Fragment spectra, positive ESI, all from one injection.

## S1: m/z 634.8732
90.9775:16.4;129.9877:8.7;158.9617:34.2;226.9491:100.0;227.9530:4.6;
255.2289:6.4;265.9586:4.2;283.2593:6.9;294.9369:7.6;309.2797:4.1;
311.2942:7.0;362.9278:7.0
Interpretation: Reads as inorganic or metal-containing ion. Observed at 11.7 min.

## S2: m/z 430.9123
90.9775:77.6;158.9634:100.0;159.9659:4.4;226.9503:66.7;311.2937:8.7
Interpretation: Reads as inorganic or metal-containing ion. Observed at 12.2 min.

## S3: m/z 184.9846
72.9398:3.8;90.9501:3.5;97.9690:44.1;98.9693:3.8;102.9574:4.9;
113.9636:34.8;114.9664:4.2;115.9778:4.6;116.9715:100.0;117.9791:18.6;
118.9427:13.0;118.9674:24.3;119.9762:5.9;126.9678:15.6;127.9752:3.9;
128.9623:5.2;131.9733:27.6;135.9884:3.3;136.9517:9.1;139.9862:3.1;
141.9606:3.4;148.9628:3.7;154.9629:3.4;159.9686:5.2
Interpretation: Reads as inorganic or metal-containing ion. A better scan would help confirm this. Observed at 12.2 min.

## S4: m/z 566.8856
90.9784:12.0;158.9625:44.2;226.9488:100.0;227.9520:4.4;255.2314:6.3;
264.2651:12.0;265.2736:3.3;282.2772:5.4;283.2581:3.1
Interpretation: Reads as inorganic or metal-containing ion. Observed at 11.7 min.

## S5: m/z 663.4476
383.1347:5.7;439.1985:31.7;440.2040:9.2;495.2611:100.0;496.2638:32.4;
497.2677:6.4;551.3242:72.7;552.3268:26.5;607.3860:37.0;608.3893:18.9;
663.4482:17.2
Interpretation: Best ion formula, uncertain: C42H64O4P+. Another ion of the same compound would help confirm this. Observed at 11.3 min.

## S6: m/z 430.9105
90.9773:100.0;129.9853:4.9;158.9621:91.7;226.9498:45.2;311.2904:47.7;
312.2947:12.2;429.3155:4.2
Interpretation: Probably not a sample metabolite as such: salt cluster ion, C6H6O12Na7+. Observed at 11.8 min.

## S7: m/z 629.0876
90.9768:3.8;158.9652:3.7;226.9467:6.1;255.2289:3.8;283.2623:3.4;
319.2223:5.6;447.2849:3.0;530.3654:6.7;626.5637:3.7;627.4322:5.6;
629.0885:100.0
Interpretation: Reads as inorganic or metal-containing ion. A better scan would help confirm this. Observed at 10.7 min.

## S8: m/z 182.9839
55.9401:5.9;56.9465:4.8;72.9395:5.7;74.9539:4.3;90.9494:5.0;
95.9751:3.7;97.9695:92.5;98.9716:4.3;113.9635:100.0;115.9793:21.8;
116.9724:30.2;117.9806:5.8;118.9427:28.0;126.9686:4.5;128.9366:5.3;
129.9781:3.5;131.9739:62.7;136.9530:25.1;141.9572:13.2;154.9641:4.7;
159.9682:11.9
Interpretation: Reads as inorganic or metal-containing ion. Observed at 12.3 min.

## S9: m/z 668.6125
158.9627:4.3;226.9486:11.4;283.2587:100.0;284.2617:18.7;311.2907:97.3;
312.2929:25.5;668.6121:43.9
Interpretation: Best ion formula, uncertain: C41H82NO5+. A better scan would help confirm this. Some main peaks are unassigned, so the spectrum may be mixed. Observed at 11.3 min.

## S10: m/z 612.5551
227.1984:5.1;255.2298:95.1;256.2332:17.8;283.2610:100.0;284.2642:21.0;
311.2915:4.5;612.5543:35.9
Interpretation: Candidate ion formulas, none certain: C37H74NO5+ (score 0.80, explains 53%). Assuming C37H74NO5+: peaks explained: 283.2610 C18H35O2+, 255.2298 C16H31O2+. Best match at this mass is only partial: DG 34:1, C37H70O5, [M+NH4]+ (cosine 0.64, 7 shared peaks). Observed at 12.0 min.

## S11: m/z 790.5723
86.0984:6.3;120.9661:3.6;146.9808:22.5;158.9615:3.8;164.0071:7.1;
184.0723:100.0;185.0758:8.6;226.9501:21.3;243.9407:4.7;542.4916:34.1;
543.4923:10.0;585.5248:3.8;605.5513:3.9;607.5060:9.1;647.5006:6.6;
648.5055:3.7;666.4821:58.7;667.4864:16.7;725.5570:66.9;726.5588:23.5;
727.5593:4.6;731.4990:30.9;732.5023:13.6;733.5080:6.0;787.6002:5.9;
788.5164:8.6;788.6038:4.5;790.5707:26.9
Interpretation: Best ion formula, uncertain: C44H82NNaO7P+. Observed at 12.2 min.
Assigned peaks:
  146.9808: C2H5NaO4P+
  164.0071: C2H8NNaO4P+
  731.4990: C41H73NaO7P+ (C3H9N lost)
  790.5707: C44H82NNaO7P+ (precursor)

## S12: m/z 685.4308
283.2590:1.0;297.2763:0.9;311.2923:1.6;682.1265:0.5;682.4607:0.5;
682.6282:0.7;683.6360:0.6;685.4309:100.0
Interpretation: Best ion formula, uncertain: C42H63NaO4P+. Another ion of the same compound would help confirm this. Observed at 11.3 min.

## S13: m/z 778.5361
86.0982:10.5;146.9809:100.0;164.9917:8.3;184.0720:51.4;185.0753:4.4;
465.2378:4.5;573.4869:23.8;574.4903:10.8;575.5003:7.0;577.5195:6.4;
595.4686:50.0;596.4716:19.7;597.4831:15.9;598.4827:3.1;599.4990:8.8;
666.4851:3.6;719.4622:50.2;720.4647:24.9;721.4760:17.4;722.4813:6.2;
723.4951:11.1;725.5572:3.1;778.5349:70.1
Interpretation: C42H78NNaO8P+; most likely C42H78NO8P as [M+Na]+. No structure assigned. Class: Glycerophospholipids. Observed at 12.1 min.
Assigned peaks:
  146.9809: C2H5NaO4P+
  164.9917: C2H7NaO5P+
  465.2378: C23H39NaO6P+
  719.4622: C39H69NaO8P+ (C3H9N lost)
  721.4760: C39H71NaO8P+ (C3H7N lost)
  778.5349: C42H78NNaO8P+ (precursor)

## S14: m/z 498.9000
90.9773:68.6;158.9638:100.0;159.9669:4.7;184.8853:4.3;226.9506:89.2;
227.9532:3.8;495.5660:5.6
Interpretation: Probably not a sample metabolite as such: salt cluster ion, C7H3O10F6Na6+. Observed at 12.2 min.

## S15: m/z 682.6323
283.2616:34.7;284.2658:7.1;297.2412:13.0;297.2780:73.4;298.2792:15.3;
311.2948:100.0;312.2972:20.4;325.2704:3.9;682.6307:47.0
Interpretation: Best ion formula, uncertain: C42H84NO5+. Observed at 12.1 min.
Ranked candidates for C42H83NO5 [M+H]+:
  0.30 CCCCCCCCCCCCCCCCCC(=O)OCCN(CCO)CCOC(=O)CCCCCCCCCCCCCCCCC
  0.70 other
Assigned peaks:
  283.2616: C18H35O2+
  297.2412: C18H33O3+
  297.2780: C19H37O2+
  311.2948: C20H39O2+
  682.6307: C42H84NO5+ (precursor)

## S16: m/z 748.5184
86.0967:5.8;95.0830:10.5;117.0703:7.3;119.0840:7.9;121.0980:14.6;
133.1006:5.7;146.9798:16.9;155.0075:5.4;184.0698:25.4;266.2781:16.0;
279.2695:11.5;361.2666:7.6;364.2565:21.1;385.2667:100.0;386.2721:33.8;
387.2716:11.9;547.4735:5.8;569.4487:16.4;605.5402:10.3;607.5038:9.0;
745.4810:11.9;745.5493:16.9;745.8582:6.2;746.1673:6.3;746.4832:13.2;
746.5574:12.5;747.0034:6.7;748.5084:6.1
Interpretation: Fragments with one fitting formula: 117.0703 C9H9+, 86.0967 C5H12N+. Observed at 11.0 min.

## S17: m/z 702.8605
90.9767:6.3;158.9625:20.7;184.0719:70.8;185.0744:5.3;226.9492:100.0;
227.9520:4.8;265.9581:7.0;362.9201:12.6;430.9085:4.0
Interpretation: Probably not a sample metabolite as such: salt cluster ion, C7H14O21P2Na9+. A better scan would help confirm this. Observed at 11.7 min.

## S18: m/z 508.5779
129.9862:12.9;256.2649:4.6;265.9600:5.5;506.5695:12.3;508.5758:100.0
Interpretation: Reads as inorganic or metal-containing ion. Observed at 11.9 min.

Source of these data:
Organism or sample type: Mus musculus
Acquired on: impact
Preparation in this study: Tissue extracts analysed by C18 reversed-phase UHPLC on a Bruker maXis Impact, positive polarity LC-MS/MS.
Sample: method: C18 RP-UHPLC positive maXis Impact; material: uterus; treatment: GBS colonization
MassIVE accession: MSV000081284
